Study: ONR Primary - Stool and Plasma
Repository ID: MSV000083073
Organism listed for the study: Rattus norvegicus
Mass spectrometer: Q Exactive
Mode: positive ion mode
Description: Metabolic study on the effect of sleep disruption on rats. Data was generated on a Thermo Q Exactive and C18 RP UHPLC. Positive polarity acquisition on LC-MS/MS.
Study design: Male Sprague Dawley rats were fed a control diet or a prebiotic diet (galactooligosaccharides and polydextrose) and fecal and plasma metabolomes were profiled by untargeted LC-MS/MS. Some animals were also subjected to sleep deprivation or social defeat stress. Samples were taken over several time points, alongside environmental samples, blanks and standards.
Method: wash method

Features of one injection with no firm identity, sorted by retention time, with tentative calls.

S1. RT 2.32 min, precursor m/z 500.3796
{"peak_list": [[57.034, 13, "C3H5O+"], [59.050, 100, "C3H7O+"], [62.081, 5], [97.065, 7, "C6H9O+"], [115.076, 13, "C6H11O2+"], [117.091, 28, "C6H13O2+"], [123.042, 26], [137.058, 10], [139.074, 6], [177.088, 6], [179.105, 7], [181.084, 10], [183.062, 6], [255.120, 8], [345.251, 6], [418.212, 7]]}
Call: Best ion formula, uncertain: C24H54NO9+. The call may need more than this one scan.
Possible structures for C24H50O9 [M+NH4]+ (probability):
- PPG (8), CC(O)COC(C)COC(C)COC(C)COC(C)COC(C)COC(C)COC(C)CO (0.46)
- something else (0.54)

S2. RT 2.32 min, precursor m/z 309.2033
{"peak_list": [[57.071, 3, "C4H9+"], [69.071, 3, "C5H9+"], [81.070, 3, "C6H9+"], [83.086, 3, "C6H11+"], [95.086, 5, "C7H11+"], [107.086, 4, "C8H11+"], [109.065, 4, "C7H9O+"], [109.102, 3, "C8H13+"], [113.060, 3, "C6H9O2+"], [121.101, 3, "C9H13+"], [123.081, 11, "C8H11O+"], [137.096, 5, "C9H13O+"], [247.203, 4], [251.162, 6, "C13H24NaO3+ (loss of C3H6O)"], [263.200, 3], [273.186, 3], [291.194, 9, "C16H28NaO3+ (loss of H2O)"], [309.203, 100, "C16H30NaO4+ precursor"]]}
Call: Best ion formula, uncertain: C16H30NaO4+. Another ion of the same compound would help confirm this.

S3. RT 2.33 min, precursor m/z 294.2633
{"peak_list": [[57.071, 62, "C4H9+"], [59.050, 100, "C3H7O+"], [67.055, 25, "C5H7+"], [69.070, 28, "C5H9+"], [81.070, 37, "C6H9+"], [95.050, 35, "C6H7O+"], [95.086, 41, "C7H11+"], [107.086, 35, "C8H11+"], [109.065, 24, "C7H9O+"], [109.102, 46, "C8H13+"], [111.044, 30], [115.112, 26, "C7H15O+"], [121.101, 33, "C9H13+"], [123.080, 49, "C8H11O+"], [123.117, 29, "C9H15+"], [133.101, 27, "C10H13+"], [193.122, 29], [277.181, 27]]}
Call: Likely formula C15H32O4 ([M+NH4]+, ion C15H36NO4+).
